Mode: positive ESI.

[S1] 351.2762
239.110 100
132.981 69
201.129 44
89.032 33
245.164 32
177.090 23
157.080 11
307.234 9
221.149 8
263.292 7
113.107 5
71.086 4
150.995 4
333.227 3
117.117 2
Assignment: Composition C18H39O6+; not identified further. This scan alone may not settle the call. Some main peaks are unassigned, so the spectrum may be mixed. Elutes at 4.8 min.

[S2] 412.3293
133.087 100 C6H13O3+
395.306 21
283.178 20
177.114 16 C8H17O4+
201.187 13
245.215 11
324.034 11
239.153 10
182.076 6
141.123 6
157.161 6
239.066 6
186.097 5
100.106 5
Assignment: Best ion formula, uncertain: C20H46NO7+. Another ion of the same compound would help confirm this. Confidence 0.68. Elutes at 4.9 min.

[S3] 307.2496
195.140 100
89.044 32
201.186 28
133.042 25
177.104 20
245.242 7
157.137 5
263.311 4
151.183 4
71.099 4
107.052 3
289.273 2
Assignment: Composition C16H35O5+; not identified further. This scan alone may not settle the call. Some main peaks are unassigned, so the spectrum may be mixed. Elutes at 4.9 min.

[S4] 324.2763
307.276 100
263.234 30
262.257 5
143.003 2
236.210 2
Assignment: Best ion formula, uncertain: C16H38NO5+. Another ion of the same compound would help confirm this. Some main peaks are unassigned, so the spectrum may be mixed. Elutes at 4.9 min.

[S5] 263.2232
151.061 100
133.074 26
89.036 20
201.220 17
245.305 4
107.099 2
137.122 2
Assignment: Composition C14H31O4+; not identified further. This scan alone may not settle the call. Some main peaks are unassigned, so the spectrum may be mixed. Elutes at 5.1 min.

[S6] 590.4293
133.087 100
291.235 65
247.207 44 C17H27O+
177.113 35
165.092 25 C10H13O2+
121.066 21 C8H9O+
209.119 14 C12H17O3+
340.004 9
584.631 7
239.151 7 C10H23O6+
457.671 7
324.038 7
468.789 6
138.825 6
297.315 6
333.387 6
531.149 6
101.085 6
104.040 5
106.059 5
Assignment: [M+NH4]+ of C31H56O9; a weak lead is CCCCCCCCCc1ccc(OCCOCCOCCOCCOCCOCCOCCOCCO)cc1 or something close to it. Confidence 0.52. Elutes at 5.2 min.
Structure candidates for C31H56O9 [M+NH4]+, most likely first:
- CCCCCCCCCc1ccc(OCCOCCOCCOCCOCCOCCOCCOCCO)cc1, p=0.29
- CCC(C)CCC(CC)c1ccc(OCCOCCOCCOCCOCCOCCOCCOCCO)cc1, p=0.04
- CCCCCCC(C)(C)c1ccc(OCCOCCOCCOCCOCCOCCOCCOCCO)cc1, p=0.04
- CCCCC(CCCC)c1ccc(OCCOCCOCCOCCOCCOCCOCCOCCO)cc1, p=0.03
- something else, p=0.60

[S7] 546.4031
133.087 100
291.234 69 C19H31O2+
247.207 39 C17H27O+
165.092 28 C10H13O2+
177.113 22
209.119 19 C12H17O3+
121.066 19 C8H9O+
403.237 15
374.287 9
335.260 7
169.850 6
163.114 6
262.251 5
192.018 5
294.161 5
137.003 5
96.082 5
Assignment: [M+NH4]+ of C29H52O8; a weak lead is CCCCCCCCCc1ccc(OCCOCCOCCOCCOCCOCCOCCO)cc1 or something close to it. Confidence 0.51. Elutes at 5.2 min.
Structure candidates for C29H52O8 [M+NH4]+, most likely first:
- CCCCCCCCCc1ccc(OCCOCCOCCOCCOCCOCCOCCO)cc1, p=0.21
- CCCCCCC(C)(C)c1ccc(OCCOCCOCCOCCOCCOCCOCCO)cc1, p=0.17
- something else, p=0.62

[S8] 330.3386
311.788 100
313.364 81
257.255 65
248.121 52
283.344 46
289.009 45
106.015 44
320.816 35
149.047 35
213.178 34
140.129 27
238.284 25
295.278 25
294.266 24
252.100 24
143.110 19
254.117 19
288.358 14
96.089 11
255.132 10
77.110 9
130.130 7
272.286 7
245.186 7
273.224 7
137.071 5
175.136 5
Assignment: Best ion formula, uncertain: C20H44NO2+. Some main peaks are unassigned, so the spectrum may be mixed. Elutes at 5.3 min.

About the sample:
Sample origin: Homo sapiens
MS platform: LTQ Orbitrap Velos
Sample metadata: treatment: viral protein orf8 plasmid; time: 48 h; strain: HEK293T; material: cells
Study: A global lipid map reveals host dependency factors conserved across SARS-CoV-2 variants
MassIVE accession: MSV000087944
